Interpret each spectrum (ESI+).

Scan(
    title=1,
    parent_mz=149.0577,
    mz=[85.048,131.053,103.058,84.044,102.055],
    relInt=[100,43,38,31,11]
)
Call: Low-mass fragments fit 102.055 C4H8NO2+, 84.044 C4H6NO+. Possible markers: 84.044 (glutamate or glutamine fragment). No formula scored well. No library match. It comes off at 1.6 min.

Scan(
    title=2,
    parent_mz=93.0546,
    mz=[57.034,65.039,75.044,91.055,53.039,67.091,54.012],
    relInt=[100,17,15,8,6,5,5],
    ann=["C3H5O+","","C3H7O2+","","","",""]
)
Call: [M+H]+ of C3H8O3; best candidate, uncertain: Glycerol, OCC(O)CO. Likely class: Organooxygen compounds. It comes off at 1.8 min.
Structure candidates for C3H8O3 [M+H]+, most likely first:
62% Glycerol, OCC(O)CO
7% propane-1,1,2-triol, CC(O)C(O)O
4% propane-1,2,2-triol, CC(O)(O)CO
27% not listed

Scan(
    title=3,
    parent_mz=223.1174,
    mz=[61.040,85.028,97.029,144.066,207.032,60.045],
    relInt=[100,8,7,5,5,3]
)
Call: Likely siloxane background ion. A better scan would help confirm this. It comes off at 1.7 min.

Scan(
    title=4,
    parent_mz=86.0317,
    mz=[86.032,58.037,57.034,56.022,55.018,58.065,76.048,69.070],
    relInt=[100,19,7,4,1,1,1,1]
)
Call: Ion formula C4H5O2+; adduct and structure open. The selected precursor is its M+1 isotope peak. It comes off at 1.8 min.

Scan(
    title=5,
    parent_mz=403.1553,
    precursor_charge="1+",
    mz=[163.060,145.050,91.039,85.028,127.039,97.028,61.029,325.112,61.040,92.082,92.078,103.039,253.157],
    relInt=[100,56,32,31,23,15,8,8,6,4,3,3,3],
    ann=["C6H11O5+","C6H9O4+","C3H7O3+","C4H5O2+","C6H7O3+","C5H5O2+","C2H5O2+","C12H21O10+","","","","",""]
)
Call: Tentative composition C13H27N2O12+. Another ion of the same compound would help confirm this. It comes off at 1.6 min.

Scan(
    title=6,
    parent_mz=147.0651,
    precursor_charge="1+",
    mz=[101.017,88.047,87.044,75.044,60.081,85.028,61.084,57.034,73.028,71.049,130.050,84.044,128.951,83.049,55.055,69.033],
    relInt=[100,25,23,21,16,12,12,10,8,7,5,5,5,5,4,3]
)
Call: C6H11O4+; most likely C6H10O4 as [M+H]+. No structure assigned. It comes off at 1.9 min.

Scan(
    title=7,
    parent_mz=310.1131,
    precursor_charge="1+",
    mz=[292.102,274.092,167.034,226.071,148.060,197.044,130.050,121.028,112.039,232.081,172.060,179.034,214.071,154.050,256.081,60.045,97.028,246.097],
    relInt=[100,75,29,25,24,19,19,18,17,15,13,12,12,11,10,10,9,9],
    ann=["C11H18NO8+","C11H16NO7+","C8H7O4+","C10H12NO5+","C5H10NO4+","C9H9O5+","C5H8NO3+","C7H5O2+","C5H6NO2+","C9H14NO6+","C7H10NO4+","C9H7O4+","C9H12NO5+","C7H8NO3+","C11H14NO6+","C2H6NO+","C5H5O2+","C10H16NO6+"]
)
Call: [M+H]+ of C11H19NO9; best candidate, uncertain: N-acetylneuraminate, CC(=O)NC1C(O)CC(O)(C(=O)O)OC1C(O)C(O)CO. Likely class: Organooxygen compounds. It comes off at 1.8 min.
Structure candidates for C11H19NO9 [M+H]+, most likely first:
62% N-acetylneuraminate, CC(=O)NC1C(O)CC(O)(C(=O)O)OC1C(O)C(O)CO
8% Aceneuramic acid, CC(=O)NC(C(O)CC(=O)C(=O)O)C(O)C(O)C(O)CO
4% CC(=O)NC(C(O)C(O)CO)C1OC(O)(C(=O)O)CC1O
3% CC(=O)NC1C(O)CC2(OC1C(O)C(O)CO)OC2(O)O
23% not listed

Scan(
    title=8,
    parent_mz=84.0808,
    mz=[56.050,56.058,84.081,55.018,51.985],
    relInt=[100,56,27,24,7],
    ann=["C3H6N+","","C5H10N+ precursor","",""]
)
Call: C5H10N+; most likely C5H9N as [M+H]+. No structure assigned. It comes off at 1.8 min.
Structure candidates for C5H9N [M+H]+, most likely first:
31% Pentanenitrile, CCCCC#N
7% 2-Methylbutyronitrile, CCC(C)C#N
3% 1-methyl-1-azaspiro[2.2]pentane, CN1CC12CC2
59% not listed

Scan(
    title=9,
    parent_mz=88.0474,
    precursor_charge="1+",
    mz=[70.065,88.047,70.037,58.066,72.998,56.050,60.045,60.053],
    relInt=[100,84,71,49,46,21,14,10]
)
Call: Losses from the precursor: H2O to 70.037. No formula scored well. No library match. It comes off at 1.8 min.

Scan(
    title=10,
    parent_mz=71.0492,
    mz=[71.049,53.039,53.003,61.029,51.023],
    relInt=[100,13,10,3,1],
    ann=["C4H7O+ precursor","C4H5+","","",""]
)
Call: Tentative composition C4H7O+. It comes off at 1.7 min.
Structure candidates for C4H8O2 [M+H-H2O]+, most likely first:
18% Ethyl acetate, CCOC(C)=O
5% butyrate, CCCC(=O)O
4% 4-Hydroxy-2-butanone, CC(=O)CCO
3% isobutanoate, CC(C)C(=O)O
70% not listed

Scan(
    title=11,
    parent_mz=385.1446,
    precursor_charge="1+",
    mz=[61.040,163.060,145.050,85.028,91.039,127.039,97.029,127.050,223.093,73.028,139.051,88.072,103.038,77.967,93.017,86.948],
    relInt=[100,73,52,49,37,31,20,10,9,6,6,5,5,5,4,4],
    ann=["","C6H11O5+","C6H9O4+","C4H5O2+","C3H7O3+","C6H7O3+","C5H5O2+","C5H7N2O2+","C7H15N2O6+","C3H5O2+","C6H7N2O2+","","C4H7O3+","","",""]
)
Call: C13H25N2O11+; most likely C13H24N2O11 as [M+H]+. No structure assigned. Likely class: Organooxygen compounds. It comes off at 1.6 min.
Structure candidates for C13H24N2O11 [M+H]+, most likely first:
14% NC(=O)NC1OC(CO)C(OC2OC(CO)C(O)C(O)C2O)C(O)C1O
86% not listed

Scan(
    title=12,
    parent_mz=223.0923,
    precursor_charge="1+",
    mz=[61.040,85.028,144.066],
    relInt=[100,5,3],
    ann=["","C4H5O2+",""]
)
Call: [M+H]+ of C7H14N2O6; best candidate, uncertain: NC(=O)NC1OC(CO)C(O)C(O)C1O. Likely class: Organooxygen compounds. It comes off at 1.6 min.
Structure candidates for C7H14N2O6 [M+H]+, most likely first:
56% NC(=O)NC1OC(CO)C(O)C(O)C1O
44% not listed

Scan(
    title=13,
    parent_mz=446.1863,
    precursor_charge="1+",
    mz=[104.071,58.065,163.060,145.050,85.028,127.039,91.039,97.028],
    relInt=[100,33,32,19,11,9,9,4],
    ann=["C4H10NO2+","C3H8N+","C6H11O5+","C6H9O4+","C4H5O2+","C6H7O3+","C3H7O3+",""]
)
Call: Tentative composition C16H32NO13+. It comes off at 1.8 min.
Structure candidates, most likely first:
16% O=C(O)CCCOC1OC(CO)C(OC2OC(CO)C(O)C(O)C2O)C(O)C1O as [M+NH4]+
14% CC(O)N(OCC1OC(OC2(CO)OC(CO)C(O)C2O)C(O)C(O)C1O)C(C)O as [M+H]+
12% OCCN(CCO)OCC1OC(OC2(CO)OC(CO)C(O)C2O)C(O)C(O)C1O as [M+H]+
4% CC(C)OC(=O)OC1OC(CO)C(OC2OC(CO)C(O)C(O)C2O)C(O)C1O as [M+NH4]+
54% not listed

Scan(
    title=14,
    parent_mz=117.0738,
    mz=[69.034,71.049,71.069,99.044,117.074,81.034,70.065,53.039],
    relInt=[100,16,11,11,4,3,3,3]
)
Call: Losses from the precursor: CH2O2 to 71.069. No formula scored well. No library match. It comes off at 1.9 min.

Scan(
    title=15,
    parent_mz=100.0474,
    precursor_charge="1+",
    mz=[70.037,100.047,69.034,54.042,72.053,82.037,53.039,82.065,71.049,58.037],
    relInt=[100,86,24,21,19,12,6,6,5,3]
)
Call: Ion formula C5H7O2+; adduct and structure open. The selected precursor is its M+1 isotope peak. It comes off at 1.7 min.

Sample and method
Source: Homo sapiens
Preparation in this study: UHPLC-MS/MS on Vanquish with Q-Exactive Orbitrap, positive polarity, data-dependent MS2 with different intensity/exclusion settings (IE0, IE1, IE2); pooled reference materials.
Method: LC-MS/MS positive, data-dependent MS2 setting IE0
Material: breast milk
Study: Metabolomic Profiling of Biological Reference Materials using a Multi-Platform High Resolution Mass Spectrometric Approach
